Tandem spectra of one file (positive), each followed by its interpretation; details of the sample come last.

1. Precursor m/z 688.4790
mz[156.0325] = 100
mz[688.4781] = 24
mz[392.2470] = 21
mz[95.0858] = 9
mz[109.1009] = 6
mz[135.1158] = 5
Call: By mass alone: 109.1009 C8H13+, 95.0858 C7H11+. No confident formula. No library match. Eluted at 16.5 min.

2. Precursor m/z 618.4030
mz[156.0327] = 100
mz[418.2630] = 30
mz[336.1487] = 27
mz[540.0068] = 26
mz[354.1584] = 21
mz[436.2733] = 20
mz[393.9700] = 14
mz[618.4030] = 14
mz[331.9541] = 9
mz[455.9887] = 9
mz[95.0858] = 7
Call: Formula candidates: C32H60NO8S+, score 0.74. Assuming C32H60NO8S+: assigned ions: 436.2733 C21H42NO6S+, 418.2630 C21H40NO5S+, 354.1584 C14H28NO7S+, 336.1487 C14H26NO6S+, 156.0327 C3H10NO4S+, 95.0858 C7H11+. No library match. Eluted at 16.7 min.

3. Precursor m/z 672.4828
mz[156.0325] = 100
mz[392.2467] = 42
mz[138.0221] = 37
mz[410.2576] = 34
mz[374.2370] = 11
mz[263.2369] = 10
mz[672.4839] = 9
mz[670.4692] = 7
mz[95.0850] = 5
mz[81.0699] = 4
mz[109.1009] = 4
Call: Formula candidates: C37H70NO7S+, score 0.17. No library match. Eluted at 16.4 min.

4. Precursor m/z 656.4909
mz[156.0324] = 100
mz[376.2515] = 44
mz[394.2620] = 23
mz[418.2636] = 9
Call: Best ion formula, uncertain: C37H70NO6S+. Eluted at 16.7 min.
Peaks: 156.0324 C3H10NO4S+; 376.2515 C19H38NO4S+; 418.2636 C21H40NO5S+

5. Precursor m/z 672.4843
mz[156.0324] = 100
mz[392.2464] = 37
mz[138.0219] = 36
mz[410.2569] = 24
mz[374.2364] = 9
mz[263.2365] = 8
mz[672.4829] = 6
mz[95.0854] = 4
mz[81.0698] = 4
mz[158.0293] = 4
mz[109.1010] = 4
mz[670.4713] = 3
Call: Formula candidates: C37H70NO7S+, score 0.30. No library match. Eluted at 16.4 min.

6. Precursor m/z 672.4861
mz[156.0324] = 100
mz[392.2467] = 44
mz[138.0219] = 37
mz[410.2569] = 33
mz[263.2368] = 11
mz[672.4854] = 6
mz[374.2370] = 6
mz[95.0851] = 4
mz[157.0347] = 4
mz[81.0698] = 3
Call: Formula candidates: C37H70NO7S+, score 0.39. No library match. Eluted at 16.4 min.

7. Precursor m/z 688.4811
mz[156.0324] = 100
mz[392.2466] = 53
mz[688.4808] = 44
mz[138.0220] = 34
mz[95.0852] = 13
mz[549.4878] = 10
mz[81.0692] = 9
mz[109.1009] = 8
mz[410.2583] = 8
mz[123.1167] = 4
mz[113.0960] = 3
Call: By mass alone: 109.1009 C8H13+, 95.0852 C7H11+. No confident formula. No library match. Eluted at 16.6 min.

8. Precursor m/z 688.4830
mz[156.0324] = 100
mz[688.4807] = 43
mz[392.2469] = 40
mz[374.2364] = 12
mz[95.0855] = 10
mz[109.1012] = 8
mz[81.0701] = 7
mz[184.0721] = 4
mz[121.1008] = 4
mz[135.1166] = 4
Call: By mass alone: 109.1012 C8H13+, 95.0855 C7H11+, 81.0701 C6H9+. No confident formula. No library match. Eluted at 16.6 min.

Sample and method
Species: Epibacterium
Mass spectrometer: impact II
Preparation in this study: Cultures on agar or in broth extracted with 2:2:1 MeOH:EtOAc:H2O, wet or lyophilized; LC-MS/MS on a Bruker impact II QTOF.
Medium: agar
Extract: Wet
Strain: Cnat-2-28
Title: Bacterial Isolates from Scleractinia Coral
